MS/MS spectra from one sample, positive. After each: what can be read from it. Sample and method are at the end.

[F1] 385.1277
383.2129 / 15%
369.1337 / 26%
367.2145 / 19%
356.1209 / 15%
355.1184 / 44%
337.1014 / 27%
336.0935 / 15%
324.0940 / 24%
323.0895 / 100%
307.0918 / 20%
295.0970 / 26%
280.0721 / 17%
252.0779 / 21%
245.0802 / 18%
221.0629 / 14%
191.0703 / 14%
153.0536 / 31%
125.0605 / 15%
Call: Tentative composition C21H21O7+. Observed at 3.8 min.
Peaks: 355.1184 C20H19O6+ (loss of CH2O); 337.1014 C20H17O5+ (loss of CH4O2); 323.0895 C19H15O5+ (loss of C2H6O2); 307.0918 C19H15O4+ (loss of C2H6O3); 295.0970 C18H15O4+ (loss of C3H6O3); 245.0802 C14H13O4+ (loss of C7H8O3); 221.0629 C8H13O7+ (loss of C13H8); 191.0703 C11H11O3+ (loss of C10H10O4); 153.0536 C8H9O3+; 125.0605 C7H9O2+

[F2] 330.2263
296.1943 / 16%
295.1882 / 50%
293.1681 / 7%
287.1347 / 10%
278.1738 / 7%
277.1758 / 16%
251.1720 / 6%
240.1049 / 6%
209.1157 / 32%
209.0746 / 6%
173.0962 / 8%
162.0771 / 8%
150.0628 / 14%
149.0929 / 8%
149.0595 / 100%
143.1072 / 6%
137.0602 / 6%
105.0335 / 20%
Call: Tentative composition C17H32NO5+. A better scan would help confirm this. Observed at 3.8 min.
Peaks: 295.1882 C17H27O4+ (loss of H2O + NH3); 278.1738 C16H24NO3+ (loss of CH8O2); 277.1758 C17H25O3+ (loss of 2 H2O + NH3); 173.0962 C12H13O+ (loss of C5H19NO4); 162.0771 C6H12NO4+ (loss of C11H20O); 149.0595 C9H9O2+ (loss of C8H23NO3); 143.1072 C8H15O2+ (loss of C9H17NO3); 137.0602 C8H9O2+ (loss of C9H23NO3); 105.0335 C7H5O+

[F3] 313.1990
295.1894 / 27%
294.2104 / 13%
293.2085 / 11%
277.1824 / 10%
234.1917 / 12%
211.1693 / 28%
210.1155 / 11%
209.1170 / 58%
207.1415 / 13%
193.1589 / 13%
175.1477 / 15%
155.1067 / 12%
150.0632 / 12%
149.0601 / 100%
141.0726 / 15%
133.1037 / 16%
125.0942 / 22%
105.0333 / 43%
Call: Tentative composition C17H29O5+. A better scan would help confirm this. Observed at 3.8 min.
Chance of each structure for C17H28O5 [M+H]+: Arteether, CCOC1OC2OC3(C)CCC4C(C)CCC(C1C)C24OO3, p=0.31; other, p=0.69
Peaks: 295.1894 C17H27O4+ (loss of H2O); 211.1693 C13H23O2+ (loss of C4H6O3); 209.1170 C12H17O3+ (loss of C5H12O2); 193.1589 C13H21O+ (loss of C4H8O4); 175.1477 C13H19+ (loss of C4H10O5); 155.1067 C9H15O2+ (loss of C8H14O3); 149.0601 C9H9O2+ (loss of C8H20O3); 125.0942 C8H13O+ (loss of C9H16O4); 105.0333 C7H5O+

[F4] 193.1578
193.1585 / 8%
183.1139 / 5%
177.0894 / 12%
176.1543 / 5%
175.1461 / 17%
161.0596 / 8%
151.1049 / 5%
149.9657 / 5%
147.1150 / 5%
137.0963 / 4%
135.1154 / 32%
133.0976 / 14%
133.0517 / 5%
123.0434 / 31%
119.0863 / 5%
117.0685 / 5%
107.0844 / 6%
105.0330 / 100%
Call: Tentative composition C13H21O+. A better scan would help confirm this. Observed at 3.8 min.

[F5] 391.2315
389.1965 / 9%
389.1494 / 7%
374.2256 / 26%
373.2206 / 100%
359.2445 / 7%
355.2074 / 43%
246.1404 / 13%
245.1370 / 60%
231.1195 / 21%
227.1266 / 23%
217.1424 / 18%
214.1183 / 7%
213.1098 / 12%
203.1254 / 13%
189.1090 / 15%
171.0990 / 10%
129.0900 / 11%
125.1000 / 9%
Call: Tentative composition C19H35O8+. Observed at 3.9 min.
Peaks: 373.2206 C19H33O7+ (loss of H2O); 355.2074 C19H31O6+ (loss of 2 H2O); 245.1370 C12H21O5+ (loss of C7H14O3); 231.1195 C11H19O5+ (loss of C8H16O3); 227.1266 C12H19O4+ (loss of C7H16O4); 217.1424 C11H21O4+ (loss of C8H14O4); 213.1098 C11H17O4+ (loss of C8H18O4); 203.1254 C10H19O4+ (loss of C9H16O4); 189.1090 C9H17O4+; 171.0990 C9H15O3+; 129.0900 C7H13O2+

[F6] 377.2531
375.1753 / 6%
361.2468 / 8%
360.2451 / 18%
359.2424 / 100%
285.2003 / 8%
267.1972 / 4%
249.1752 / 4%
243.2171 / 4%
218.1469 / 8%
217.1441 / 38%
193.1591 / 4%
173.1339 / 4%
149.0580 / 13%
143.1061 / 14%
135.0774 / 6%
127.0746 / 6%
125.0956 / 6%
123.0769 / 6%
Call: Tentative composition C19H37O7+. Observed at 3.9 min.
Peaks: 359.2424 C19H35O6+ (loss of H2O); 217.1441 C11H21O4+ (loss of C8H16O3); 149.0580 C9H9O2+; 143.1061 C8H15O2+; 127.0746 C7H11O2+; 125.0956 C8H13O+

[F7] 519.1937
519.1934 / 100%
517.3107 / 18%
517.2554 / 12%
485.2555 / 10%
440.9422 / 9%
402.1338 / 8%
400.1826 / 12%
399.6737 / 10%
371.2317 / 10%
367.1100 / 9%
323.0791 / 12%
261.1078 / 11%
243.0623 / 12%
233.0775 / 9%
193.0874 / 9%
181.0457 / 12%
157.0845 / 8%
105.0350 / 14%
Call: Tentative composition C23H32N2NaO10+. Another ion of the same compound would help confirm this. Observed at 4.0 min.

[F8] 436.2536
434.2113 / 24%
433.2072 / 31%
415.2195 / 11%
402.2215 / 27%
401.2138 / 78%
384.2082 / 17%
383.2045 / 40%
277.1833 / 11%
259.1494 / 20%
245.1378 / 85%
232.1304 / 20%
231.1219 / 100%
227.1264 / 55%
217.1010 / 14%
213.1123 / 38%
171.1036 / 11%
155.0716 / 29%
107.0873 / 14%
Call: Ion formula C20H38NO9+; adduct and structure open. A better scan would help confirm this. Observed at 4.0 min.
Peaks: 401.2138 C20H33O8+ (loss of H2O + NH3); 383.2045 C20H31O7+ (loss of 2 H2O + NH3); 245.1378 C12H21O5+ (loss of C8H17NO4); 232.1304 C14H18NO2+; 231.1219 C11H19O5+; 227.1264 C12H19O4+; 217.1010 C17H13+; 213.1123 C11H17O4+

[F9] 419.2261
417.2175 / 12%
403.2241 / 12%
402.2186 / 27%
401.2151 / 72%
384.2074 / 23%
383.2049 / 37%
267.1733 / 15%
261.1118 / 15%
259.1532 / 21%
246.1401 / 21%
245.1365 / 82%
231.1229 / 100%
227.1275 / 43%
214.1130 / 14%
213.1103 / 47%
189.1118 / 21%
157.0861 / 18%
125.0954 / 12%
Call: Tentative composition C20H35O9+. Observed at 4.0 min.
Peaks: 401.2151 C20H33O8+ (loss of H2O); 383.2049 C20H31O7+ (loss of 2 H2O); 267.1733 C19H23O+ (loss of CH12O8); 259.1532 C13H23O5+ (loss of C7H12O4); 245.1365 C12H21O5+ (loss of C8H14O4); 231.1229 C11H19O5+ (loss of C9H16O4); 227.1275 C12H19O4+ (loss of C8H16O5); 213.1103 C11H17O4+; 189.1118 C9H17O4+; 157.0861 C8H13O3+; 125.0954 C8H13O+

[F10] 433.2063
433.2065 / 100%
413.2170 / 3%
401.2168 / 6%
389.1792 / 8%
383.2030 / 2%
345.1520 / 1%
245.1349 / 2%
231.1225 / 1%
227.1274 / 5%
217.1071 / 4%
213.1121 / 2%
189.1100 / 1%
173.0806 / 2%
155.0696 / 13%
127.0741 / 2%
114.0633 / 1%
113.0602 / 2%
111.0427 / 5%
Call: Likely formula C20H32O10 ([M+H]+, ion C20H33O10+). Observed at 4.0 min.
Chance of each structure for C20H32O10 [M+H]+: 1,4,7,14,17,20-hexaoxacyclohexacosane-8,13,21,26-tetrone, O=C1CCCCC(=O)OCCOCCOC(=O)CCCCC(=O)OCCOCCO1, p=0.49; other, p=0.51
Peaks: 433.2065 C20H33O10+ precursor; 389.1792 C18H29O9+ (loss of C2H4O); 345.1520 C16H25O8+ (loss of C4H8O2); 245.1349 C12H21O5+ (loss of C8H12O5); 231.1225 C11H19O5+; 227.1274 C12H19O4+; 217.1071 C10H17O5+; 213.1121 C11H17O4+; 189.1100 C9H17O4+; 173.0806 C8H13O4+; 155.0696 C8H11O3+; 127.0741 C7H11O2+; 113.0602 C6H9O2+; 111.0427 C6H7O2+

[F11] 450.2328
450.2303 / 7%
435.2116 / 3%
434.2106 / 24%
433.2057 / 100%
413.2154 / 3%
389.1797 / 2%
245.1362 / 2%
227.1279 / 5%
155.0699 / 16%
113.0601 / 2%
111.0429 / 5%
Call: [M+NH4]+ of C20H32O10; best candidate, uncertain: 1,4,7,14,17,20-hexaoxacyclohexacosane-8,13,21,26-tetrone, O=C1CCCCC(=O)OCCOCCOC(=O)CCCCC(=O)OCCOCCO1. Likely class: Carboxylic acids and derivatives. Observed at 4.0 min.
Chance of each structure for C20H32O10 [M+NH4]+: 1,4,7,14,17,20-hexaoxacyclohexacosane-8,13,21,26-tetrone, O=C1CCCCC(=O)OCCOCCOC(=O)CCCCC(=O)OCCOCCO1, p=0.53; C1COC2COC3C(COC23)OCCOCCOC2COC3C(COC23)OCCO1, p=0.09; other, p=0.38
Peaks: 450.2303 C20H36NO10+ precursor; 433.2057 C20H33O10+ (loss of NH3); 227.1279 C12H19O4+; 155.0699 C8H11O3+; 111.0429 C6H7O2+

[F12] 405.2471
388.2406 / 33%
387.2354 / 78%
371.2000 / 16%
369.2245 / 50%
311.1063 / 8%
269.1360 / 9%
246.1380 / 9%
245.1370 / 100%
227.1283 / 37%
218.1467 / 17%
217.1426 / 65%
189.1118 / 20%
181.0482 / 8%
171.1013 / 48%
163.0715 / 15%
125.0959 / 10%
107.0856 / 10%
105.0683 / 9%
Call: Tentative composition C20H37O8+. Observed at 4.1 min.
Peaks: 387.2354 C20H35O7+ (loss of H2O); 371.2000 C19H31O7+ (loss of CH6O); 369.2245 C20H33O6+ (loss of 2 H2O); 245.1370 C12H21O5+ (loss of C8H16O3); 227.1283 C12H19O4+ (loss of C8H18O4); 217.1426 C11H21O4+ (loss of C9H16O4); 189.1118 C9H17O4+; 181.0482 C9H9O4+; 171.1013 C9H15O3+; 125.0959 C8H13O+; 107.0856 C8H11+; 105.0683 C8H9+

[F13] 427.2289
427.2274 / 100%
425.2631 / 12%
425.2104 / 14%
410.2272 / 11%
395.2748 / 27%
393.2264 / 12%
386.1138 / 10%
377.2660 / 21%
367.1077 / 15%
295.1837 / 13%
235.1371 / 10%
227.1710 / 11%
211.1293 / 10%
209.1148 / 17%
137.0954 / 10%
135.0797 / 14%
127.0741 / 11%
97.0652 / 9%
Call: Ion formula C20H36NaO8+; adduct and structure open. Another ion of the same compound would help confirm this. Observed at 4.1 min.

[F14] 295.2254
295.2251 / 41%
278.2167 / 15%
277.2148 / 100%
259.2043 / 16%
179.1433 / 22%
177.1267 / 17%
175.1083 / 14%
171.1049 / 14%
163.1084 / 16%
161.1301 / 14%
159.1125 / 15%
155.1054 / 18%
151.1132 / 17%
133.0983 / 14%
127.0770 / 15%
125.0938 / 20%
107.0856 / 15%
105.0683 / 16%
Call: Tentative composition C18H31O3+. Observed at 4.1 min.
Peaks: 295.2251 C18H31O3+ precursor; 277.2148 C18H29O2+ (loss of H2O); 259.2043 C18H27O+ (loss of 2 H2O); 179.1433 C12H19O+ (loss of C6H12O2); 177.1267 C12H17O+ (loss of C6H14O2); 161.1301 C12H17+ (loss of C6H14O3); 155.1054 C9H15O2+ (loss of C9H16O); 125.0938 C8H13O+ (loss of C10H18O2); 107.0856 C8H11+ (loss of C10H20O3); 105.0683 C8H9+ (loss of C10H22O3)

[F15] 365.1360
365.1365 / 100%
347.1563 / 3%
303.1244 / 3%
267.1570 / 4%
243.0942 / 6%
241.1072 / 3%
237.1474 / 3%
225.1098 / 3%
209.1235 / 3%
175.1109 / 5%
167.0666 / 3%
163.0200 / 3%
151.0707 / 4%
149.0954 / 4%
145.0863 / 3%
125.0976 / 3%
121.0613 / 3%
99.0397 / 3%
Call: Tentative composition C20H22NaO5+. Another ion of the same compound would help confirm this. Observed at 4.1 min.

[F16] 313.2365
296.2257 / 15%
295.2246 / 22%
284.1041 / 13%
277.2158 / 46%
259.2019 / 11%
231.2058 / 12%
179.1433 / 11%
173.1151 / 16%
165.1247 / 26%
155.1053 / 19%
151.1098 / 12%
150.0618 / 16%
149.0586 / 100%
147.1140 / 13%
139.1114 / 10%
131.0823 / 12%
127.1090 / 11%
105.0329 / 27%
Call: Tentative composition C18H33O4+. Observed at 4.1 min.
Peaks: 295.2246 C18H31O3+ (loss of H2O); 277.2158 C18H29O2+ (loss of 2 H2O); 259.2019 C18H27O+ (loss of 3 H2O); 179.1433 C12H19O+ (loss of C6H14O3); 173.1151 C9H17O3+ (loss of C9H16O); 165.1247 C11H17O+ (loss of C7H16O3); 155.1053 C9H15O2+ (loss of C9H18O2); 151.1098 C10H15O+ (loss of C8H18O3); 149.0586 C9H9O2+ (loss of C9H24O2); 139.1114 C9H15O+ (loss of C9H18O3); 105.0329 C7H5O+

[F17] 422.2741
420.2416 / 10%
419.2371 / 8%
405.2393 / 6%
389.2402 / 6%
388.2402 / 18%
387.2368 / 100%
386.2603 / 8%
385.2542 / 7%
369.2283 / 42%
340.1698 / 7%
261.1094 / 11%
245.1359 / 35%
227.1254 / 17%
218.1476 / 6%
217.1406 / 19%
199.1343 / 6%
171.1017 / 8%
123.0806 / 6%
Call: Tentative composition C20H40NO8+. Observed at 4.1 min.
Peaks: 387.2368 C20H35O7+ (loss of H2O + NH3); 369.2283 C20H33O6+ (loss of 2 H2O + NH3); 245.1359 C12H21O5+ (loss of C8H19NO3); 227.1254 C12H19O4+ (loss of C8H21NO4); 217.1406 C11H21O4+; 171.1017 C9H15O3+; 123.0806 C8H11O+

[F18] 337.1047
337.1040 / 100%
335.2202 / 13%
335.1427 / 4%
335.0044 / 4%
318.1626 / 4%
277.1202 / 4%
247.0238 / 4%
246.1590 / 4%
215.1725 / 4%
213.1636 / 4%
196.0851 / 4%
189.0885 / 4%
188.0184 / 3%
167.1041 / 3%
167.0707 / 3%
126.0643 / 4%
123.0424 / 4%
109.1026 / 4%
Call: Ion formula C18H18NaO5+; adduct and structure open. Another ion of the same compound would help confirm this. Observed at 4.2 min.

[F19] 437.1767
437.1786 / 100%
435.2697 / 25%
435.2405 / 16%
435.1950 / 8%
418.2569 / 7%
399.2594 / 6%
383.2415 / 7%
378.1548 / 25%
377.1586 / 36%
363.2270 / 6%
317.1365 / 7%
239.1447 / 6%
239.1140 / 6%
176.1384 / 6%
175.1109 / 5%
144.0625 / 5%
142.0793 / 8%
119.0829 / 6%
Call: Tentative composition C20H30NaO9+. A better scan would help confirm this. Observed at 4.2 min.

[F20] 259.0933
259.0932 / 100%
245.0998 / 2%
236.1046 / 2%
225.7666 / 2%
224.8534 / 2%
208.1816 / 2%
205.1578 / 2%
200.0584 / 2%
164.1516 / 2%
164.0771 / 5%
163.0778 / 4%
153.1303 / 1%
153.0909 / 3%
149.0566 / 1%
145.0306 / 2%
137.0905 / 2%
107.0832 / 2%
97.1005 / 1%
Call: Ion formula C13H16NaO4+; adduct and structure open. Another ion of the same compound would help confirm this. Observed at 4.2 min.

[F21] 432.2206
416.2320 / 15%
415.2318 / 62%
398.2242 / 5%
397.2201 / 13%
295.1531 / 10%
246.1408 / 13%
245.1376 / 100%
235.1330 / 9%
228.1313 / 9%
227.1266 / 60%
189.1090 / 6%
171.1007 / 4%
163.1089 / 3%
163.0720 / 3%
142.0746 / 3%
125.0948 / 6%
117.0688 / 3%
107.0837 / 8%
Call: Likely formula C20H30O9 ([M+NH4]+, ion C20H34NO9+). A better scan would help confirm this. Observed at 4.2 min.
Chance of each structure for C20H30O9 [M+NH4]+: C=C(CCOC(C)=O)CC1CC(OC(C)=O)C(OC(C)=O)C(CCOC(C)=O)O1, p=0.11; other, p=0.89
Peaks: 295.1531 C16H23O5+ (loss of C4H11NO4); 245.1376 C12H21O5+ (loss of C8H13NO4); 235.1330 C14H19O3+ (loss of C6H15NO6); 227.1266 C12H19O4+; 189.1090 C9H17O4+; 125.0948 C8H13O+; 107.0837 C8H11+

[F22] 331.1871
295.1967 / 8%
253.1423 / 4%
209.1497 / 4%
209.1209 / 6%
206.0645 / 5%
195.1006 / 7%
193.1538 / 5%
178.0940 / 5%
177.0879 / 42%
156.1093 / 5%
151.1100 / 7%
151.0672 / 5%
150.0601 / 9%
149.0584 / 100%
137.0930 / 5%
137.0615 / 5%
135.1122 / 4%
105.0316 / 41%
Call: Tentative composition C18H28NaO4+. A better scan would help confirm this. Observed at 4.3 min.
Peaks: 209.1497 C11H22NaO2+ (loss of C7H6O2); 195.1006 C11H15O3+ (loss of C7H13NaO); 193.1538 C11H22NaO+ (loss of C7H6O3); 149.0584 C9H9O2+ (loss of C9H19NaO2); 137.0930 C7H14NaO+ (loss of C11H14O3)

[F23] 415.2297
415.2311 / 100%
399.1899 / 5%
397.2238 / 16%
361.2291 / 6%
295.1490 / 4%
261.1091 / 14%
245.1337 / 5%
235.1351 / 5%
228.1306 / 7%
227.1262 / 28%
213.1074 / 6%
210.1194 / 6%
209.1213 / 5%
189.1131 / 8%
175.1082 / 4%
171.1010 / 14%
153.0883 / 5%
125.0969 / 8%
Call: Tentative composition C21H35O8+. Another ion of the same compound would help confirm this. Observed at 4.3 min.

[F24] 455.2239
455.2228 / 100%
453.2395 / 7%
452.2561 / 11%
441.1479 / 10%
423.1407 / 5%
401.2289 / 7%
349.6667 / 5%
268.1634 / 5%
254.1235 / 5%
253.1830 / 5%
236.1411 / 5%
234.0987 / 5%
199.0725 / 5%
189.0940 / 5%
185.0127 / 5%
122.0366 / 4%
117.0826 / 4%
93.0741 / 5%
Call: Ion formula C21H36NaO9+; adduct and structure open. Another ion of the same compound would help confirm this. Observed at 4.3 min.

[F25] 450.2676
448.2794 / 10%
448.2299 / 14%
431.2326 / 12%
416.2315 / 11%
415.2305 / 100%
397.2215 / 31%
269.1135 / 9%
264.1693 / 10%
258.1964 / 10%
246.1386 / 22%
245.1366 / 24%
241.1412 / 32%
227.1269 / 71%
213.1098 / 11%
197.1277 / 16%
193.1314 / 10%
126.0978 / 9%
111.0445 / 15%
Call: Tentative composition C21H40NO9+. Observed at 4.3 min.
Peaks: 415.2305 C21H35O8+ (loss of H2O + NH3); 397.2215 C21H33O7+ (loss of 2 H2O + NH3); 245.1366 C12H21O5+; 241.1412 C13H21O4+; 227.1269 C12H19O4+; 213.1098 C11H17O4+; 111.0445 C6H7O2+

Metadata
Organism or sample type: Homo sapiens
Acquired on: maXis
Material: skin swab
Study: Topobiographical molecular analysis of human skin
